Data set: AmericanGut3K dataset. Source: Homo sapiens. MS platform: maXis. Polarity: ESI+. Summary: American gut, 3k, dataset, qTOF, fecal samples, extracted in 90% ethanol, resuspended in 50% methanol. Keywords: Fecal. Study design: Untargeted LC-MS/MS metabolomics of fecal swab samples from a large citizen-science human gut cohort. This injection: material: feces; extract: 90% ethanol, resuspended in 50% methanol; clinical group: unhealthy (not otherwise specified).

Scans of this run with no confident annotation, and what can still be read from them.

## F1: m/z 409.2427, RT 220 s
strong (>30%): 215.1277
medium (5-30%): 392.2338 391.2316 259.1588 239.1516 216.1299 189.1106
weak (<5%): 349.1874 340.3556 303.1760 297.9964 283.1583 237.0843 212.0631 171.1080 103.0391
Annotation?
Likely formula C19H36O9 ([M+H]+, ion C19H37O9+). This scan alone may not settle the call. Estimated probability 0.70.
Assigned peaks: 189.1106 C9H17O4+; 215.1277 C11H19O4+; 391.2316 C19H35O8+ (H2O lost)
Ranked candidates for C19H36O9 [M+H]+: 12% O=C(O)CCCCCCCC(=O)OCCOCCOCCOCCOCCO (in silico); 88% something else

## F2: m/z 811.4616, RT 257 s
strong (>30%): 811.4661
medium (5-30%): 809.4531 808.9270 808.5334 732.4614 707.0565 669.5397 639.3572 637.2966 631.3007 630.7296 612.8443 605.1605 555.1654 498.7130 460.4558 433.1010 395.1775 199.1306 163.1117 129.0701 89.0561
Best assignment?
By mass alone: 163.1117 C11H15O+, 129.0701 C10H9+. No formula scored well. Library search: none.

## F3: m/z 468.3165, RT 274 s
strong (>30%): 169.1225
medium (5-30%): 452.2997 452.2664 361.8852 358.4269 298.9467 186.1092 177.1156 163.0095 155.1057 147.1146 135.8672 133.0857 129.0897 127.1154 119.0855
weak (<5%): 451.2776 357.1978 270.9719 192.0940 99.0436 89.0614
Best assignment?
By mass alone: 169.1225 C10H17O2+, 119.0855 C9H11+. No formula scored well. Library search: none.

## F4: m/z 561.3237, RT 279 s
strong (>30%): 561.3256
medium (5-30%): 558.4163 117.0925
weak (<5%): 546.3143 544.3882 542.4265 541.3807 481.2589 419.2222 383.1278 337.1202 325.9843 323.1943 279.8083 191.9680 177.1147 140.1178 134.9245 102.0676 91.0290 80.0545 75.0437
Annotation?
By mass alone: 91.0290 C5H3N2+, 75.0437 C3H7O2+. No formula scored well. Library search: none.

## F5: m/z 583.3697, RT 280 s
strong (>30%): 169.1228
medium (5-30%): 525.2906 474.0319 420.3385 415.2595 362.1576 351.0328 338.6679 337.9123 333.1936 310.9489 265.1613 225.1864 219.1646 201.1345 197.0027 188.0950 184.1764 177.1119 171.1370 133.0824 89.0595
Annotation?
Ion formula probably C34H51N2O6+. This scan alone may not settle the call. Estimated probability 0.69.
Assigned peaks: 169.1228 C10H17O2+; 171.1370 C10H19O2+; 333.1936 C22H25N2O+; 362.1576 C19H24NO6+; 415.2595 C24H35N2O4+
Ranked candidates for C17H25NO3 [2M+H]+: 27% N-[(3,4-dihydroxyphenyl)methyl]-8-methylnon-6-enamide, CC(C)C=CCCCCC(=O)NCc1ccc(O)c(O)c1; 73% something else

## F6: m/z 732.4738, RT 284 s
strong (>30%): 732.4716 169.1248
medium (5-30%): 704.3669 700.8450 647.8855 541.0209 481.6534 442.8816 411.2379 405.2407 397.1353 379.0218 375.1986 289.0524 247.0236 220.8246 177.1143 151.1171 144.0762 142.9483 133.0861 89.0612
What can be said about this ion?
By mass alone: 144.0762 C5H10N3O2+. No formula scored well. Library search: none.

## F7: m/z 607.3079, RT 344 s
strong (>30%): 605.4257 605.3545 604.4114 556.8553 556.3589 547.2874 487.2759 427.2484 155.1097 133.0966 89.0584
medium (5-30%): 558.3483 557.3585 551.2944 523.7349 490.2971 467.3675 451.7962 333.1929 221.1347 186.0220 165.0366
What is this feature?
Precursor loses C2H4O2 to 547.2874. No formula scored well. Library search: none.

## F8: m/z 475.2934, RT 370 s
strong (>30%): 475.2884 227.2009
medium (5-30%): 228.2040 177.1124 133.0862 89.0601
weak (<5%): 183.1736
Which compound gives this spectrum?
By mass alone: 89.0601 C4H9O2+. No formula scored well. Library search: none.

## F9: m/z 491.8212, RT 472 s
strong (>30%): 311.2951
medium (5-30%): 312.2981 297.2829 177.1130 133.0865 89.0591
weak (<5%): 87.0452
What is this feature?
By mass alone: 89.0591 C4H9O2+. No formula scored well. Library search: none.

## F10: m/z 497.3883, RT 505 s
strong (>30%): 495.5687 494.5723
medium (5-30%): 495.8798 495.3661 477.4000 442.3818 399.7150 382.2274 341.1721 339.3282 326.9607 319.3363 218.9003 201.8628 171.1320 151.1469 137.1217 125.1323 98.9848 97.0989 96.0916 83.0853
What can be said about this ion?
By mass alone: 125.1323 C9H17+, 83.0853 C6H11+. No formula scored well. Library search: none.

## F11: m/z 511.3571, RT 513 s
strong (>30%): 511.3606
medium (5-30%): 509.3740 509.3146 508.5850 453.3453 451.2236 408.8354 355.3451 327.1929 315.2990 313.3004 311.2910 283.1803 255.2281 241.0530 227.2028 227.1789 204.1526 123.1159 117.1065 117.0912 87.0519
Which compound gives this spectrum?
By mass alone: 123.1159 C9H15+, 117.0912 C6H13O2+. No formula scored well. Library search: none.

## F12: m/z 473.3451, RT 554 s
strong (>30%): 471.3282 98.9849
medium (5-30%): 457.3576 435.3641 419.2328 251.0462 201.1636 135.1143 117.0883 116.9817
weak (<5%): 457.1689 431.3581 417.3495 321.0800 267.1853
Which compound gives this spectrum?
Ranked ion formulas (unconfirmed): C24H50NaO7+ (score 0.16, explains 51%). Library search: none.

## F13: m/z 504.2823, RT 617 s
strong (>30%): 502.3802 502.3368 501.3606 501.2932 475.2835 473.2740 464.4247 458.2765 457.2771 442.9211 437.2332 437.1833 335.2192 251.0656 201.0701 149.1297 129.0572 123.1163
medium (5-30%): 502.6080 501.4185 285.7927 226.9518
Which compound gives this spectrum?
Precursor loses CH2O2 to 458.2765. By mass alone: 123.1163 C9H15+. No formula scored well. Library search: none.
